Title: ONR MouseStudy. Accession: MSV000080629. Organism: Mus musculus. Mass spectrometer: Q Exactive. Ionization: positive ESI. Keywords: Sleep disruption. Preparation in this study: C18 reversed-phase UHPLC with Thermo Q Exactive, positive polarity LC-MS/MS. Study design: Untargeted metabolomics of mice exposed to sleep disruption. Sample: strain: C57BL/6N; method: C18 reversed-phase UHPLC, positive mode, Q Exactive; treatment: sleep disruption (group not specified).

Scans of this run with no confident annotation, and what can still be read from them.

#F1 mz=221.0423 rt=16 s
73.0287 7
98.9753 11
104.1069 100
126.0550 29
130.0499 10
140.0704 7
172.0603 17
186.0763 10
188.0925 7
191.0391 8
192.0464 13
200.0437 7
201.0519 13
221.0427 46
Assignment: Best ion formula, uncertain: C6H14KO6+. Another ion of the same compound would help confirm this. Some main peaks are unassigned, so the spectrum may be mixed.

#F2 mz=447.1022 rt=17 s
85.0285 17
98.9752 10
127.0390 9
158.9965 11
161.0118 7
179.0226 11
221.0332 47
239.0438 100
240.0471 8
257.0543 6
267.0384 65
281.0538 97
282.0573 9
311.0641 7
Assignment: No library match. Formula: undetermined. Precursor loses C6H12O6 to 267.0384. By mass alone: 85.0285 C4H5O2+.

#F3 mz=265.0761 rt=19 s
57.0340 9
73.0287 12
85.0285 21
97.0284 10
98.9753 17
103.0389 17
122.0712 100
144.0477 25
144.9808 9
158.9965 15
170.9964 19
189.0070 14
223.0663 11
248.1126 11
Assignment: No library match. Formula: undetermined. Precursor loses C2H2O to 223.0663. By mass alone: 85.0285 C4H5O2+, 73.0287 C3H5O2+, 57.0340 C3H5O+.

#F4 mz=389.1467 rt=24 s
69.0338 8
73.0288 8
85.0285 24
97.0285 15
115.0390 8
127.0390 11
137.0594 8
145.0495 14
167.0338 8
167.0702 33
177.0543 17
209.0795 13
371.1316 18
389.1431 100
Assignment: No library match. Formula: undetermined. By mass alone: 115.0390 C5H7O3+, 85.0285 C4H5O2+, 73.0288 C3H5O2+, 69.0338 C4H5O+.

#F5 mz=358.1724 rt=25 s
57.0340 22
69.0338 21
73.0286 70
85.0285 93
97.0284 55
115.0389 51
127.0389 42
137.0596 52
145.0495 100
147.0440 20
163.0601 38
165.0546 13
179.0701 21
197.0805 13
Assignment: Tentatively Gaultherioside, CCOC1OC(COC2OCC(O)C(O)C2O)C(O)C(O)C1O or a related isomer (C13H24O10, [M+NH4]+). Likely class: Organooxygen compounds.
Peak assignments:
m/z 197.0805 C10H13O4+ loss of C3H15NO6
m/z 179.0701 C10H11O3+ loss of C3H17NO7
m/z 165.0546 C9H9O3+ loss of C4H19NO7
m/z 163.0601 C6H11O5+ loss of C7H17NO5
m/z 147.0440 C9H7O2+
m/z 145.0495 C6H9O4+
m/z 127.0389 C6H7O3+
m/z 115.0389 C5H7O3+
m/z 97.0284 C5H5O2+
m/z 85.0285 C4H5O2+
m/z 73.0286 C3H5O2+
m/z 69.0338 C4H5O+
m/z 57.0340 C3H5O+
Structure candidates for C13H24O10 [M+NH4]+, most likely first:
Gaultherioside, CCOC1OC(COC2OCC(O)C(O)C2O)C(O)C(O)C1O: 0.53
CCOC1OCC(O)C(O)C1OC1OC(CO)C(O)C(O)C1O: 0.04
not listed: 0.43

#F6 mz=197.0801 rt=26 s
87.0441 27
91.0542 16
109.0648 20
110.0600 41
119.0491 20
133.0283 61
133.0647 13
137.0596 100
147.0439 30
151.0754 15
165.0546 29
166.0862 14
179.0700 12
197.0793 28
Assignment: Best ion formula, uncertain: C10H13O4+. This scan alone may not settle the call.
Peak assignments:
m/z 197.0793 precursor
m/z 179.0700 C10H11O3+ loss of H2O
m/z 165.0546 C9H9O3+ loss of CH4O
m/z 151.0754 C9H11O2+ loss of CH2O2
m/z 147.0439 C9H7O2+ loss of CH6O2
m/z 133.0647 C9H9O+ loss of CH2O2 + H2O
m/z 133.0283 C8H5O2+ loss of C2H8O2
m/z 119.0491 C8H7O+ loss of C2H6O3
m/z 109.0648 C7H9O+ loss of C3H4O3
m/z 91.0542 C7H7+ loss of C3H6O4
m/z 87.0441 C4H7O2+ loss of C6H6O2

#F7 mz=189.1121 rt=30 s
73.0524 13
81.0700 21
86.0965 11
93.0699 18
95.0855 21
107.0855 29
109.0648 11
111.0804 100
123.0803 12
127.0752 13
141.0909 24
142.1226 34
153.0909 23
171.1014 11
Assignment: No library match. Formula: undetermined. Precursor loses H2O to 171.1014, 2 H2O to 153.0909. By mass alone: 95.0855 C7H11+, 86.0965 C5H12N+, 81.0700 C6H9+.

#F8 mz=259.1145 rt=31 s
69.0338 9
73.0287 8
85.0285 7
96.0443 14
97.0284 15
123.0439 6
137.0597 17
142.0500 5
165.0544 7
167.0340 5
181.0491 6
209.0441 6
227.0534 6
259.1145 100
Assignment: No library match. Formula: undetermined. By mass alone: 73.0287 C3H5O2+, 69.0338 C4H5O+.
